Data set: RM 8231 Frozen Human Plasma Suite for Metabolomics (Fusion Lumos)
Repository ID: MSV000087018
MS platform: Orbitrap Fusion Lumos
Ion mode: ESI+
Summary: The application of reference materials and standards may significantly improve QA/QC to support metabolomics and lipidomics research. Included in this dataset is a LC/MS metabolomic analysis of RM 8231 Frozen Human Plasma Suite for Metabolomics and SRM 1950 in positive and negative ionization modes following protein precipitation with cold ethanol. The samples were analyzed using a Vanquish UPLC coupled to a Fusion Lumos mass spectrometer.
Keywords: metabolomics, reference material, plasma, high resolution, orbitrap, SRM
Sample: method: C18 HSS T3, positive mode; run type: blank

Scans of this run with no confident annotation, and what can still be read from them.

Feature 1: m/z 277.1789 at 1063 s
235.1681,"1000" "C15H23O2+ (loss of C2H2O)"|277.1786,"371" "C17H25O3+ precursor"|57.0694,"360" "C4H9+"|84.9590,"288"|179.1054,"230" "C11H15O2+ (loss of C6H10O)"|80.9471,"144"|93.0694,"65" "C7H9+ (loss of C10H16O3)"|216.8992,"59"|219.1358,"50" "C14H19O2+ (loss of C3H6O)"|81.0691,"46" "C6H9+ (loss of C11H16O3)"
Interpretation: Likely formula C17H24O3 ([M+H]+, ion C17H25O3+).
Possible structures for C17H24O3 [M+H]+ (probability): (2,6-ditert-butyl-4-formylphenyl) acetate, CC(=O)Oc1c(C(C)(C)C)cc(C=O)cc1C(C)(C)C, p=20%; (2,4-ditert-butyl-6-formylphenyl) acetate, CC(=O)Oc1c(C=O)cc(C(C)(C)C)cc1C(C)(C)C, p=5%; (3,6-ditert-butyl-2-formylphenyl) acetate, CC(=O)Oc1c(C(C)(C)C)ccc(C(C)(C)C)c1C=O, p=3%; CC(=O)OC=C1C=C(C(C)(C)C)C(=O)C(C(C)(C)C)=C1, p=3%; not listed, p=69%

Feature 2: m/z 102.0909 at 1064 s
56.9643,"1000"|58.0647,"815" "C3H8N+ (loss of C2H4O)"|71.9512,"769"|56.0490,"622" "C3H6N+ (loss of C2H6O)"|59.0725,"530"|102.0905,"474" "C5H12NO+ precursor"|87.0671,"211"|60.0439,"185" "C2H6NO+ (loss of C3H6)"|87.9928,"143"|72.0438,"108" "C3H6NO+ (loss of C2H6)"
Interpretation: Ion formula C5H12NO+; adduct and structure open.

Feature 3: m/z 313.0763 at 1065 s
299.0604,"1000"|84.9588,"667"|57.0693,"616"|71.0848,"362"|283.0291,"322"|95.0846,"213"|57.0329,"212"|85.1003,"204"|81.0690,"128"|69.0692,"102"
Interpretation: Fragments with one fitting formula: 95.0846 C7H11+, 85.1003 C6H13+, 81.0690 C6H9+, 71.0848 C5H11+, 69.0692 C5H9+, 57.0693 C4H9+, 57.0329 C3H5O+.

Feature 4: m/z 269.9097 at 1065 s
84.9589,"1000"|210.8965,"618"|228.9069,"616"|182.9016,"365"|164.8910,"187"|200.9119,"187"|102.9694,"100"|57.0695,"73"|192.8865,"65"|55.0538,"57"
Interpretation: Reads as inorganic or metal-containing ion.

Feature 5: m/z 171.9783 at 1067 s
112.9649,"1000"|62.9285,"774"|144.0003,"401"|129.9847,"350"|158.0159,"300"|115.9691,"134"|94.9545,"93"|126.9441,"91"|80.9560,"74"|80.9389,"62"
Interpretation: Reads as inorganic or metal-containing ion.

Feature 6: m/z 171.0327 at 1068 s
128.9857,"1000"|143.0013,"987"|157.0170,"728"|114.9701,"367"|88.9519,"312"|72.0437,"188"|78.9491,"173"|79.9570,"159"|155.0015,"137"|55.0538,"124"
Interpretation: Reads as inorganic or metal-containing ion.

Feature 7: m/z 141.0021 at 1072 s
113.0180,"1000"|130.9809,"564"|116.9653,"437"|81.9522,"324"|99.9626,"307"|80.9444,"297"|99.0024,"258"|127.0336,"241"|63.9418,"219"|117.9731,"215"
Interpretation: Reads as inorganic or metal-containing ion.

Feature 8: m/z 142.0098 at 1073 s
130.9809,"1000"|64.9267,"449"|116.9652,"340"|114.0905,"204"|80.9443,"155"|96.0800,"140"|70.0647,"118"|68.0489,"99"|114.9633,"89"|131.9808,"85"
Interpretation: Reads as inorganic or metal-containing ion.
